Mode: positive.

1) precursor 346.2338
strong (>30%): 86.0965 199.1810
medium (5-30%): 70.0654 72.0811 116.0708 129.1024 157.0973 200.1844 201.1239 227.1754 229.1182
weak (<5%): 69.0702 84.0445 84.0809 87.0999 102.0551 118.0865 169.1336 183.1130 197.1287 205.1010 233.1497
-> Tentatively Leu-Leu-Thr, CC(C)CC(N)C(=O)NC(CC(C)C)C(=O)NC(C(=O)O)C(C)O or a related isomer (C16H31N3O5, [M+H]+). Class: Polypeptides. Eluted at 76 s.
Fragment ions: 70.0654 C4H8N+ | 72.0811 C4H10N+ | 86.0965 C5H12N+ | 116.0708 C5H10NO2+ | 129.1024 C6H13N2O+ | 157.0973 C7H13N2O2+ | 169.1336 C9H17N2O+ | 197.1287 C10H17N2O2+ | 199.1810 C11H23N2O+ | 201.1239 C9H17N2O3+ | 227.1754 C12H23N2O2+ | 229.1182 C10H17N2O4+

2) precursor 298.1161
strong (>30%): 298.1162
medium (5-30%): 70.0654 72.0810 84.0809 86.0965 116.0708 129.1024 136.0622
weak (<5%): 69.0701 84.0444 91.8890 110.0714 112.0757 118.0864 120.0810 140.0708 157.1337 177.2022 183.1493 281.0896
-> Composition C14H17N3NaO3+; not identified further. Another ion of the same compound would help confirm this. Eluted at 78 s.
Fragment ions: 69.0701 C5H9+ | 70.0654 C4H8N+ | 72.0810 C4H10N+ | 84.0444 C4H6NO+ | 84.0809 C5H10N+ | 86.0965 C5H12N+ | 110.0714 C5H8N3+ | 112.0757 C6H10NO+ | 116.0708 C5H10NO2+ | 118.0864 C5H12NO2+ | 120.0810 C8H10N+ | 129.1024 C6H13N2O+ | 140.0708 C7H10NO2+ | 281.0896 C14H14N2NaO3+ (loss of NH3) | 298.1162 precursor

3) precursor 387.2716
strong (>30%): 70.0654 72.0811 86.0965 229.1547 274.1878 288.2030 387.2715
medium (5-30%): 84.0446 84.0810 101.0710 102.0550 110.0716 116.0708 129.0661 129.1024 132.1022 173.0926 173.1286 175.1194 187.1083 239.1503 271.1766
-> Likely formula C17H34N6O4 ([M+H]+, ion C17H35N6O4+). Class: Polypeptides. Eluted at 82 s.
Chance of each structure for C17H34N6O4 [M+H]+: Val-Arg-Ile, CCC(C)C(NC(=O)C(CCCN=C(N)N)NC(=O)C(N)C(C)C)C(=O)O (0.11) | Val-Arg-Leu, CC(C)CC(NC(=O)C(CCCN=C(N)N)NC(=O)C(N)C(C)C)C(=O)O (0.06) | none of these (0.83)
Fragment ions: 70.0654 C4H8N+ | 72.0811 C4H10N+ | 84.0446 C4H6NO+ | 84.0810 C5H10N+ | 86.0965 C5H12N+ | 101.0710 C4H9N2O+ | 102.0550 C4H8NO2+ | 110.0716 C5H8N3+ | 116.0708 C5H10NO2+ | 129.0661 C5H9N2O2+ | 129.1024 C6H13N2O+ | 132.1022 C6H14NO2+ | 173.0926 C7H13N2O3+ | 173.1286 C8H17N2O2+ | 175.1194 C6H15N4O2+ | 187.1083 C8H15N2O3+ | 229.1547 C11H21N2O3+ | 239.1503 C11H19N4O2+ | 271.1766 C12H23N4O3+ | 274.1878 C11H24N5O3+ | 288.2030 C12H26N5O3+ (loss of C5H9NO) | 387.2715 precursor

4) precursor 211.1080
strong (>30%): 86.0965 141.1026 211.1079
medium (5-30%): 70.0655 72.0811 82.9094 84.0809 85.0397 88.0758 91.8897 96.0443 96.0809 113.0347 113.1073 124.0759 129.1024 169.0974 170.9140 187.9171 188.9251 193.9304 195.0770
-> Tentative composition C10H15N2O3+. May be an in-source fragment. Eluted at 82 s.
Fragment ions: 70.0655 C4H8N+ | 72.0811 C4H10N+ | 84.0809 C5H10N+ | 85.0397 C3H5N2O+ | 86.0965 C5H12N+ | 88.0758 C4H10NO+ | 96.0443 C5H6NO+ | 96.0809 C6H10N+ | 113.0347 C4H5N2O2+ (loss of C6H10O) | 113.1073 C6H13N2+ (loss of C4H2O3) | 124.0759 C7H10NO+ (loss of C3H5NO2) | 129.1024 C6H13N2O+ (loss of C4H2O2) | 141.1026 C7H13N2O+ (loss of C3H2O2) | 169.0974 C8H13N2O2+ (loss of C2H2O) | 195.0770 C9H11N2O3+ (loss of CH4) | 211.1079 precursor

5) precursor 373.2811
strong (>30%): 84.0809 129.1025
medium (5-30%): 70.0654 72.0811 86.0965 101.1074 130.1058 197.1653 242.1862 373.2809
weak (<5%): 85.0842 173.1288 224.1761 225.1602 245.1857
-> Tentatively Lys-Ile-Leu, CCC(C)C(NC(=O)C(N)CCCCN)C(=O)NC(CC(C)C)C(=O)O or a related isomer (C18H36N4O4, [M+H]+). Eluted at 83 s.
Fragment ions: 70.0654 C4H8N+ | 72.0811 C4H10N+ | 84.0809 C5H10N+ | 86.0965 C5H12N+ | 101.1074 C5H13N2+ | 129.1025 C6H13N2O+ | 197.1653 C11H21N2O+ | 242.1862 C12H24N3O2+ | 373.2809 precursor

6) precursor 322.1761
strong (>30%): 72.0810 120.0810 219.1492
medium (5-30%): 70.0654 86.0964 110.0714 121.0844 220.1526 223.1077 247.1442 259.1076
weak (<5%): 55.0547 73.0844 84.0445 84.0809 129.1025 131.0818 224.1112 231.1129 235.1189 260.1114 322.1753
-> [M+H]+ of C16H23N3O4; probably Val-Phe-Gly, CC(C)C(N)C(=O)NC(Cc1ccccc1)C(=O)NCC(=O)O or a near isomer. Eluted at 83 s.
Chance of each structure for C16H23N3O4 [M+H]+: Val-Phe-Gly, CC(C)C(N)C(=O)NC(Cc1ccccc1)C(=O)NCC(=O)O (0.72) | none of these (0.28)
Fragment ions: 70.0654 C4H8N+ | 72.0810 C4H10N+ | 84.0445 C4H6NO+ | 84.0809 C5H10N+ | 86.0964 C5H12N+ | 110.0714 C5H8N3+ | 120.0810 C8H10N+ | 219.1492 C13H19N2O+ | 223.1077 C11H15N2O3+ (loss of C5H9NO) | 247.1442 C14H19N2O2+ (loss of C2H5NO2) | 259.1076 C14H15N2O3+ (loss of C2H9NO) | 322.1753 precursor

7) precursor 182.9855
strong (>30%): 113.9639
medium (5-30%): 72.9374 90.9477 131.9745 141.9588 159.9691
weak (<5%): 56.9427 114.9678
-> Likely inorganic or metal-containing ion. Eluted at 85 s.

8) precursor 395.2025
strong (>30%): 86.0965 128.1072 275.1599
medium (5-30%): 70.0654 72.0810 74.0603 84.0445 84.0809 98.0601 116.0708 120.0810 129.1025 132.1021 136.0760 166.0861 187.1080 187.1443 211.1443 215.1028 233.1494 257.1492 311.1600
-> Tentative composition C16H31N2O9+. Eluted at 86 s.
Fragment ions: 70.0654 C4H8N+ | 72.0810 C4H10N+ | 74.0603 C3H8NO+ | 84.0445 C4H6NO+ | 84.0809 C5H10N+ | 86.0965 C5H12N+ | 98.0601 C5H8NO+ | 116.0708 C5H10NO2+ | 120.0810 C8H10N+ | 128.1072 C7H14NO+ | 129.1025 C6H13N2O+ | 132.1021 C6H14NO2+ | 136.0760 C8H10NO+ | 166.0861 C9H12NO2+ | 187.1080 C8H15N2O3+ | 187.1443 C9H19N2O2+ | 211.1443 C11H19N2O2+ | 215.1028 C9H15N2O4+ | 233.1494 C10H21N2O4+ | 257.1492 C12H21N2O4+ | 275.1599 C12H23N2O5+ | 311.1600 C15H23N2O5+ (loss of CH8O4)

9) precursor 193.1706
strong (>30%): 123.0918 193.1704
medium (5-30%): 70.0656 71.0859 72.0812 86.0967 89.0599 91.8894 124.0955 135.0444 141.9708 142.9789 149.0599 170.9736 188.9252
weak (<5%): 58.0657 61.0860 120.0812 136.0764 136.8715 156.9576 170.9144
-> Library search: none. No confident formula. Small ions: 123.0918 C7H11N2+, 120.0812 C8H10N+, 86.0967 C5H12N+, 72.0812 C4H10N+, 71.0859 C5H11+, 70.0656 C4H8N+, 58.0657 C3H8N+. Eluted at 90 s.

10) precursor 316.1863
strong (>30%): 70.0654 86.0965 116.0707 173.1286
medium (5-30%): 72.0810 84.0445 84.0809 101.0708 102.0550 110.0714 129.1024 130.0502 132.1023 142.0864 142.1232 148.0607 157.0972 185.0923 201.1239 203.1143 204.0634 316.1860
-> Tentatively Ser-Leu-Pro, CC(C)CC(NC(=O)C(N)CO)C(=O)N1CCCC1C(=O)O or a related isomer (C14H25N3O5, [M+H]+). Eluted at 90 s.
Chance of each structure for C14H25N3O5 [M+H]+: Ser-Ile-Pro, CCC(C)C(NC(=O)C(N)CO)C(=O)N1CCCC1C(=O)O (0.17) | Ser-Leu-Pro, CC(C)CC(NC(=O)C(N)CO)C(=O)N1CCCC1C(=O)O (0.05) | Ile-Ser-Pro, CCC(C)C(N)C(=O)NC(CO)C(=O)N1CCCC1C(=O)O (0.05) | none of these (0.73)
Fragment ions: 70.0654 C4H8N+ | 72.0810 C4H10N+ | 84.0445 C4H6NO+ | 84.0809 C5H10N+ | 86.0965 C5H12N+ | 101.0708 C4H9N2O+ | 102.0550 C4H8NO2+ | 110.0714 C5H8N3+ | 116.0707 C5H10NO2+ | 129.1024 C6H13N2O+ | 130.0502 C5H8NO3+ | 132.1023 C6H14NO2+ | 142.0864 C7H12NO2+ | 142.1232 C8H16NO+ | 148.0607 C5H10NO4+ | 157.0972 C7H13N2O2+ | 173.1286 C8H17N2O2+ | 185.0923 C8H13N2O3+ | 201.1239 C9H17N2O3+ | 316.1860 precursor

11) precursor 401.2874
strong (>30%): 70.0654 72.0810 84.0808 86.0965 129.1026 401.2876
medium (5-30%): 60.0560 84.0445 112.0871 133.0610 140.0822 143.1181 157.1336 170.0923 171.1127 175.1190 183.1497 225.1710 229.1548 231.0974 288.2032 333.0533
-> Likely formula C18H36N6O4 ([M+H]+, ion C18H37N6O4+). Eluted at 91 s.
Chance of each structure for C18H36N6O4 [M+H]+: Arg-Ile-Ile, CCC(C)C(NC(=O)C(NC(=O)C(N)CCCN=C(N)N)C(C)CC)C(=O)O (0.08) | Arg-Ile-Leu, CCC(C)C(NC(=O)C(N)CCCN=C(N)N)C(=O)NC(CC(C)C)C(=O)O (0.04) | Arg-Leu-Ile, CCC(C)C(NC(=O)C(CC(C)C)NC(=O)C(N)CCCN=C(N)N)C(=O)O (0.04) | none of these (0.84)
Fragment ions: 70.0654 C4H8N+ | 72.0810 C4H10N+ | 84.0445 C4H6NO+ | 84.0808 C5H10N+ | 86.0965 C5H12N+ | 112.0871 C5H10N3+ | 129.1026 C6H13N2O+ | 133.0610 C4H9N2O3+ | 140.0822 C6H10N3O+ | 143.1181 C7H15N2O+ | 157.1336 C8H17N2O+ | 170.0923 C7H12N3O2+ | 171.1127 C8H15N2O2+ | 175.1190 C6H15N4O2+ | 183.1497 C10H19N2O+ | 225.1710 C11H21N4O+ | 229.1548 C11H21N2O3+ | 231.0974 C7H13N5O4+• | 288.2032 C12H26N5O3+ | 401.2876 precursor

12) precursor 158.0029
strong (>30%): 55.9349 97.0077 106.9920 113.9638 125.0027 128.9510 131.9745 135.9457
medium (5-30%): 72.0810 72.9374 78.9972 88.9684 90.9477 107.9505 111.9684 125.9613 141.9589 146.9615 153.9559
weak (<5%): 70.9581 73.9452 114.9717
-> Likely inorganic or metal-containing ion. This scan alone may not settle the call. Eluted at 92 s.

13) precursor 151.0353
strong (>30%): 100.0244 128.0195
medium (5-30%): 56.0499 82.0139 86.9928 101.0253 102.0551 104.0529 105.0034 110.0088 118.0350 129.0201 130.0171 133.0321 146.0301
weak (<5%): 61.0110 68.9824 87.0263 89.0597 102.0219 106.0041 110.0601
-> Likely magnesium adduct ion: MgC5H7N2O2+. This scan alone may not settle the call. Eluted at 93 s.

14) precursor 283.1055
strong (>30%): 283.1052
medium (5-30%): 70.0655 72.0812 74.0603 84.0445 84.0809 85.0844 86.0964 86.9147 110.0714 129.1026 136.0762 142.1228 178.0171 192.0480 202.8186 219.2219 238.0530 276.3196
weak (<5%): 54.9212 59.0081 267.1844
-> Composition C14H16N2NaO3+; not identified further. Another ion of the same compound would help confirm this. Eluted at 93 s.

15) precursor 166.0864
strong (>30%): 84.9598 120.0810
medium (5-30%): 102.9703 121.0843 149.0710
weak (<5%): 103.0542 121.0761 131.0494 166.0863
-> Likely Phenylalanine, NC(Cc1ccccc1)C(=O)O (C9H11NO2, [M+H]+). Eluted at 95 s.
Chance of each structure for C9H11NO2 [M+H]+: Phenylalanine, NC(Cc1ccccc1)C(=O)O (0.89) | none of these (0.11)
Fragment ions: 103.0542 C8H7+ (loss of CH5NO2) | 120.0810 C8H10N+ phenylalanine immonium | 166.0863 precursor

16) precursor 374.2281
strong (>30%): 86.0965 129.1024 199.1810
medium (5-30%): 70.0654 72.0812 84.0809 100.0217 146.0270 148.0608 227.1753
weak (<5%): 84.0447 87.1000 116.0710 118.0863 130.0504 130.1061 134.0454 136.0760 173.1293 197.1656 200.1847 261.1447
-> Tentatively Ile-Ile-Glu, CCC(C)C(N)C(=O)NC(C(=O)NC(CCC(=O)O)C(=O)O)C(C)CC or a related isomer (C17H31N3O6, [M+H]+). Eluted at 96 s.
Chance of each structure for C17H31N3O6 [M+H]+: Ile-Ile-Glu, CCC(C)C(N)C(=O)NC(C(=O)NC(CCC(=O)O)C(=O)O)C(C)CC (0.16) | Leu-Leu-Glu, CC(C)CC(N)C(=O)NC(CC(C)C)C(=O)NC(CCC(=O)O)C(=O)O (0.10) | Ile-Leu-Glu, CCC(C)C(N)C(=O)NC(CC(C)C)C(=O)NC(CCC(=O)O)C(=O)O (0.07) | Leu-Ile-Glu, CCC(C)C(NC(=O)C(N)CC(C)C)C(=O)NC(CCC(=O)O)C(=O)O (0.05) | none of these (0.62)
Fragment ions: 70.0654 C4H8N+ | 72.0812 C4H10N+ | 84.0809 C5H10N+ | 86.0965 C5H12N+ | 129.1024 C6H13N2O+ | 148.0608 C5H10NO4+ | 199.1810 C11H23N2O+ | 227.1753 C12H23N2O2+

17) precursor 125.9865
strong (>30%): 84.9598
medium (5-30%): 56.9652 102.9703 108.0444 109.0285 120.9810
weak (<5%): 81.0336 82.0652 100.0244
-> Likely calcium adduct ion: CaC3H4NO2+. Eluted at 97 s.

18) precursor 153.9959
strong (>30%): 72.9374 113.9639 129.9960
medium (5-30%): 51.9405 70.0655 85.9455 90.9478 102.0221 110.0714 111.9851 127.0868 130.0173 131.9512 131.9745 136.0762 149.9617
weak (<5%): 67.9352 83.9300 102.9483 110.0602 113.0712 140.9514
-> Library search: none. No confident formula. Eluted at 97 s.

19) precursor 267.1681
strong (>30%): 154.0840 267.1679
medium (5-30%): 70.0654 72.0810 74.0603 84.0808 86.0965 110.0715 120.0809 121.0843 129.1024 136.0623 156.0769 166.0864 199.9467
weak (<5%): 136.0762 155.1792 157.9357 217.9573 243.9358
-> Tentatively Leucylleucine, CC(C)CC(N)C(=O)NC(CC(C)C)C(=O)O or a related isomer (C12H24N2O3, [M+Na]+). Class: Carboxylic acids and derivatives. Eluted at 98 s.
Chance of each structure for C12H24N2O3 [M+Na]+: Isoleucylisoleucine, CCC(C)C(N)C(=O)NC(C(=O)O)C(C)CC (0.06) | H-Ile-Leu-OH, CCC(C)C(N)C(=O)NC(CC(C)C)C(=O)O (0.04) | Leucylleucine, CC(C)CC(N)C(=O)NC(CC(C)C)C(=O)O (0.04) | none of these (0.86)
Fragment ions: 70.0654 C4H8N+ | 72.0810 C4H10N+ | 74.0603 C3H8NO+ | 84.0808 C5H10N+ | 86.0965 C5H12N+ | 120.0809 C8H10N+ | 129.1024 C6H13N2O+ | 136.0762 C8H10NO+ | 154.0840 C6H13NNaO2+ | 155.1792 C11H23+ | 166.0864 C9H12NO2+ | 267.1679 precursor

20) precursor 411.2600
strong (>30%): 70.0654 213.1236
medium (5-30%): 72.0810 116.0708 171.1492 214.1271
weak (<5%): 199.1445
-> [M+H]+ of C20H34N4O5; probably CC(C)C(N)C(=O)NC(C(=O)N1CCCC1C(=O)N1CCCC1C(=O)O)C(C)C or a near isomer. Eluted at 99 s.
Chance of each structure for C20H34N4O5 [M+H]+: CC(C)C(N)C(=O)NC(C(=O)N1CCCC1C(=O)N1CCCC1C(=O)O)C(C)C (0.76) | none of these (0.24)
Fragment ions: 70.0654 C4H8N+ | 72.0810 C4H10N+ | 116.0708 C5H10NO2+ | 171.1492 C9H19N2O+ | 213.1236 C10H17N2O3+

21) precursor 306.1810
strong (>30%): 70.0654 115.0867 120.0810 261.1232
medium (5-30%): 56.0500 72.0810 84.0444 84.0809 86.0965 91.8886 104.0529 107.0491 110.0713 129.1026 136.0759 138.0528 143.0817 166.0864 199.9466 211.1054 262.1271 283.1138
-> Tentative composition C16H24N3O3+. Another ion of the same compound would help confirm this. Eluted at 101 s.
Fragment ions: 56.0500 C3H6N+ | 70.0654 C4H8N+ | 72.0810 C4H10N+ | 84.0444 C4H6NO+ | 84.0809 C5H10N+ | 86.0965 C5H12N+ | 107.0491 C7H7O+ | 110.0713 C5H8N3+ | 115.0867 C5H11N2O+ | 120.0810 C8H10N+ | 129.1026 C6H13N2O+ | 136.0759 C8H10NO+ | 143.0817 C6H11N2O2+ | 166.0864 C9H12NO2+ | 261.1232 C14H17N2O3+ (loss of C2H7N)

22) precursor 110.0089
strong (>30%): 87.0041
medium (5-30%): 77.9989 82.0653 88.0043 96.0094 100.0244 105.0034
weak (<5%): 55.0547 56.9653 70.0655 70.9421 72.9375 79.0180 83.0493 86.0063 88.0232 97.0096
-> Likely magnesium adduct ion: MgC3H4NO2+. Eluted at 102 s.

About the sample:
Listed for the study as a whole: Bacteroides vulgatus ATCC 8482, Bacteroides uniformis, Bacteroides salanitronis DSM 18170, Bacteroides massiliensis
MS platform: Q Exactive
Preparation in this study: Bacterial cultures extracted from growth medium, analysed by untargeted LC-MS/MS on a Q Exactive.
Strain: G010509575 | Faecalibacterium Prausnitzii ATCC 27768
Time: 0 h
Material: bacterial culture
Treatment: no bile acids (control)
Dataset: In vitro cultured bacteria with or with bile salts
